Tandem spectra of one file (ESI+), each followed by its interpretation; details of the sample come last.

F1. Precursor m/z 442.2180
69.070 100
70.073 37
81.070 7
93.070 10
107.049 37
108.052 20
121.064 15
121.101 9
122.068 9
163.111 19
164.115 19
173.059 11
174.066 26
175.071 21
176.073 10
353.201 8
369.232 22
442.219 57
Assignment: By mass alone: 163.111 C11H15O+, 121.064 C8H9O+, 107.049 C7H7O+, 93.070 C7H9+, 69.070 C5H9+. No confident formula. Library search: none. RT 6.0 min.

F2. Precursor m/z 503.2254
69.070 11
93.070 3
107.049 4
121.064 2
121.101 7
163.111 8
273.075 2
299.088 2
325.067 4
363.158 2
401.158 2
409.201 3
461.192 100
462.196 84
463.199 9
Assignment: Ion formula probably C27H35O9+. This ion alone may not settle the call. Much of the strong signal is not assigned to this ion. RT 6.0 min.

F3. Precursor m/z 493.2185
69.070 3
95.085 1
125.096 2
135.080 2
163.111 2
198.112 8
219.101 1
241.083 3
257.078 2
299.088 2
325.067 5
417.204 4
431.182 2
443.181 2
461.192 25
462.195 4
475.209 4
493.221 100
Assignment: Mass differences fit CH4O to 461.192. Fragment formulas: 475.209 C27H32NaO6+, 461.192 C26H30NaO6+, 325.067 C16H14NaO6+. Ion formula probably C27H34NaO7+. RT 5.9 min.

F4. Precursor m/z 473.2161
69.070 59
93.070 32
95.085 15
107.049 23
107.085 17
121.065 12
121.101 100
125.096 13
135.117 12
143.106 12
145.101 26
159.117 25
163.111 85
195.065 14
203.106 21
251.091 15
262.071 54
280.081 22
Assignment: Ion C26H33O8+, likely [M+H]+ of C26H32O8; structure open. This scan alone may not settle the call. RT 6.1 min.

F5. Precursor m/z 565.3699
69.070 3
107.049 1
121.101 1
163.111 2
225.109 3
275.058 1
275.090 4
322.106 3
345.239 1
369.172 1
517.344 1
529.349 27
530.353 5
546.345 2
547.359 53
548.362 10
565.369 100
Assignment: Mass differences fit H2O to 547.359, 2 H2O to 529.349. Fragment formulas: 547.359 C30H52NaO7+, 69.070 C5H9+. Ion C30H54NaO8+, likely [M+Na]+ of C30H54O8; structure open. RT 5.9 min.

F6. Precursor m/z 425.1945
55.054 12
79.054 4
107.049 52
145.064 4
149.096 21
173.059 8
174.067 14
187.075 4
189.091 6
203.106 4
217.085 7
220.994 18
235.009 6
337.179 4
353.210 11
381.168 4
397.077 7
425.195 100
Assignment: Ion C25H29O6+, likely [M+H]+ of C25H28O6; structure open. RT 5.7 min.

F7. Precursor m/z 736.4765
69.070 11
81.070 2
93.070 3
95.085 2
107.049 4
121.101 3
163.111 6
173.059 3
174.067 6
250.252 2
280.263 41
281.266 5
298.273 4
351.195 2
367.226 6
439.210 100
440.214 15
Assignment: By mass alone: 163.111 C11H15O+, 69.070 C5H9+. Tentative formulas, best first: C44H66NO8+ 0.54. Top candidate: [M+H]+ of C44H65NO8. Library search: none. RT 5.9 min.

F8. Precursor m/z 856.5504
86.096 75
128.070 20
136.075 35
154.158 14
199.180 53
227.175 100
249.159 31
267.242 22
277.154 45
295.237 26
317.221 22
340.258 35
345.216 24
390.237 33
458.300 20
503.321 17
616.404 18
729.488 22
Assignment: By mass alone: 154.158 C10H20N+, 136.075 C8H10NO+, 128.070 C6H10NO2+, 86.096 C5H12N+. No confident formula. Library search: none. RT 5.9 min.

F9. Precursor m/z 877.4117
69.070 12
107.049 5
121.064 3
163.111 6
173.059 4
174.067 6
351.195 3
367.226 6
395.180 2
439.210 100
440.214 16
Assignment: Ion formula probably C52H61O12+. This ion alone may not settle the call. RT 6.1 min.

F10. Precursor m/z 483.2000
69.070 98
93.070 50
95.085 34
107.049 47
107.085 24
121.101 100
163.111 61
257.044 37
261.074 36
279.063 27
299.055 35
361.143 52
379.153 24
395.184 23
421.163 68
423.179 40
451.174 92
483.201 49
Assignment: Mass differences fit CH4O to 451.174, C2H4O2 to 423.179. Assigned ions: 451.174 C26H27O7+, 421.163 C25H25O6+, 361.143 C23H21O4+, 163.111 C11H15O+, 93.070 C7H9+, 69.070 C5H9+. Ion formula probably C27H31O8+. RT 5.8 min.

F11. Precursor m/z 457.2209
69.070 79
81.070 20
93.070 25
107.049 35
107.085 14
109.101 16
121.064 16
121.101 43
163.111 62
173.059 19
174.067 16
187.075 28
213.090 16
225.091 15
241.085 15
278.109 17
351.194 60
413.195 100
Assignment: Ion formula probably C26H33O7+. RT 5.9 min.

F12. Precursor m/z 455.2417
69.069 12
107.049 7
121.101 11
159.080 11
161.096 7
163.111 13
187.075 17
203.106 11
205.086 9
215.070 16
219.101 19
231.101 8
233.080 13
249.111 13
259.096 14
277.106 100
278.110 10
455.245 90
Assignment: Tentative formulas, best first: C27H35O6+ 0.74. Under C27H35O6+: assigned ions: 277.106 C15H17O5+, 219.101 C13H15O3+, 215.070 C13H11O3+, 187.075 C12H11O2+. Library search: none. RT 5.9 min.

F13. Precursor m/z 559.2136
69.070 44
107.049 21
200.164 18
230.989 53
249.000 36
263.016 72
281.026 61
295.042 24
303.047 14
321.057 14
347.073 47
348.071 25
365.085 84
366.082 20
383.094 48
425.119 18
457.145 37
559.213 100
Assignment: By mass alone: 107.049 C7H7O+, 69.070 C5H9+. No confident formula. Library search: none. RT 6.0 min.

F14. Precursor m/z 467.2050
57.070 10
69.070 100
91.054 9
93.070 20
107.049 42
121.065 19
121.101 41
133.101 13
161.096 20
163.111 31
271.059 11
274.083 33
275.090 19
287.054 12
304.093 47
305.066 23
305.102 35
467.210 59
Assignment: Tentative formulas, best first: C27H31O7+ 0.86; C19H35N2O9S+ 0.11. Under C27H31O7+: fragment formulas: 305.102 C16H17O6+, 163.111 C11H15O+, 107.049 C7H7O+, 69.070 C5H9+. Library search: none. RT 5.7 min.

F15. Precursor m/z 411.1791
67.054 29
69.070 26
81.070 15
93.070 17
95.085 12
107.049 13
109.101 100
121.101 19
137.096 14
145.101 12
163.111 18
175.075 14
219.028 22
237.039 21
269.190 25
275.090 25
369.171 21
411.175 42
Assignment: Ion formula probably C24H27O6+. RT 5.8 min.

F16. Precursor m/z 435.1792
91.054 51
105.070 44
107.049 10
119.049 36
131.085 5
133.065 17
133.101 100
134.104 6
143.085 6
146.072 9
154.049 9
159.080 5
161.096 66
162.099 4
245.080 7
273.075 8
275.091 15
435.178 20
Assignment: Ion formula probably C26H27O6+. RT 6.1 min.

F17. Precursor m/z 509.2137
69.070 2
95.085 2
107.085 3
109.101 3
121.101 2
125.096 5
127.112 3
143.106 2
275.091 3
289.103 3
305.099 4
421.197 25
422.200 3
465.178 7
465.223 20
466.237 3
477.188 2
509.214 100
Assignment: Mass differences fit CO2 to 465.223. Ion formula probably C27H34NaO8+. This ion alone may not settle the call. RT 5.9 min.

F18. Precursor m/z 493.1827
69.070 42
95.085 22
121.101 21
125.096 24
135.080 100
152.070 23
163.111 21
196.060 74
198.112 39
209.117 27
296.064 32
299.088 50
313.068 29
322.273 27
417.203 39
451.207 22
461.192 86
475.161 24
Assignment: By mass alone: 152.070 C8H10NO2+, 135.080 C9H11O+, 125.096 C8H13O+, 95.085 C7H11+, 69.070 C5H9+. No confident formula. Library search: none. RT 5.8 min.

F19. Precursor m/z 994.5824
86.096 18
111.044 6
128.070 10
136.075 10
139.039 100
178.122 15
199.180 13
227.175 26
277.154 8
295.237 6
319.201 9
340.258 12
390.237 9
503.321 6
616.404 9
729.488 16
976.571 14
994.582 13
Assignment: Mass differences fit H2O to 976.571. By mass alone: 139.039 C7H7O3+, 136.075 C8H10NO+, 128.070 C6H10NO2+, 111.044 C6H7O2+, 86.096 C5H12N+. No confident formula. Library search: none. RT 6.1 min.

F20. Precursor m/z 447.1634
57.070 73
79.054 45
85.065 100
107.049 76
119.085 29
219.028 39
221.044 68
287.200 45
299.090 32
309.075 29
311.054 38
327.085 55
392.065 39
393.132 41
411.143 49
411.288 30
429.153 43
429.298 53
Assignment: Likely metal adduct ion. RT 5.7 min.

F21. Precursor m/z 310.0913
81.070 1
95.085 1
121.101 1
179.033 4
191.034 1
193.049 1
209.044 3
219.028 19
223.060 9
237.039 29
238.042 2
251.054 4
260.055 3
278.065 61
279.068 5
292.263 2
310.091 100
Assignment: Mass differences fit CH4O to 278.065, C3H9NO2 to 219.028. Tentative formulas, best first: C14H16NO7+ 0.84. Under C14H16NO7+: fragments: 278.065 C13H12NO6+, 237.039 C11H9O6+. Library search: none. RT 5.8 min.

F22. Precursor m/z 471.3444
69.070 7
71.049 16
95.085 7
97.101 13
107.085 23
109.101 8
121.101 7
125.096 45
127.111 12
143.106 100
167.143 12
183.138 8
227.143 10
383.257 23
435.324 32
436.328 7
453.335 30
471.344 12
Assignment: Mass differences fit H2O to 453.335, 2 H2O to 435.324. Ion C30H47O4+, likely [M+H]+ of C30H46O4; structure open. RT 6.0 min.

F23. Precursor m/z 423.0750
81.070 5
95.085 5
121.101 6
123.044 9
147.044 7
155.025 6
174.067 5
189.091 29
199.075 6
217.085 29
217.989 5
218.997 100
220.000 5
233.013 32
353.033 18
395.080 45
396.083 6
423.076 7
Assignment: Mass differences fit CO to 395.080. Ion C21H21Cl2O5+, likely [M+H]+ of C21H20Cl2O5; structure open. RT 5.8 min.
Structure candidates for C21H20Cl2O5 [M+H]+, most likely first: 14% pestalachloride F, C=C(C)C1Cc2c(O)cc(O)c(C=O)c2C1c1c(O)c(Cl)c(C)c(Cl)c1OC; 9% Pestalachloride C, COc1c(Cl)c(C)c(Cl)c2c1C1c3c(C=O)c(O)cc(O)c3CC1C(C)(C)O2; 77% other

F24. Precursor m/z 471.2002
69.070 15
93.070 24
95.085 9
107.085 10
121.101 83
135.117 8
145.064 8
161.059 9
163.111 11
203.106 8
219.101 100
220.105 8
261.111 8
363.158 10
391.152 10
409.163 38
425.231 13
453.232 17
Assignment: Ion C26H31O8+, likely [M+H]+ of C26H30O8; structure open. RT 5.9 min.

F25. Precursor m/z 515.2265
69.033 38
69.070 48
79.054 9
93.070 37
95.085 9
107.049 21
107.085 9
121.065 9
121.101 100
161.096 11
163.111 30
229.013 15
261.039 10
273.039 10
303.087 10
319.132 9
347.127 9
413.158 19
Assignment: Fragments: 413.158 C23H25O7+, 163.111 C11H15O+, 107.049 C7H7O+, 93.070 C7H9+, 69.070 C5H9+, 69.033 C4H5O+. Ion formula probably C28H35O9+. RT 6.2 min.

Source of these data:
Source: Alternaria
MS platform: Q Exactive
Study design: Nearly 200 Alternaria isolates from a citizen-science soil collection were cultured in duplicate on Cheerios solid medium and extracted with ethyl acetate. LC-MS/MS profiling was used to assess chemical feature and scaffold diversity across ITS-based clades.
Time: 3 weeks
Extract: ethyl acetate
Method: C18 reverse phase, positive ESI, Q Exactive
Material: fungal culture extract
Project: Chemical and Genetic Fungal Diversity
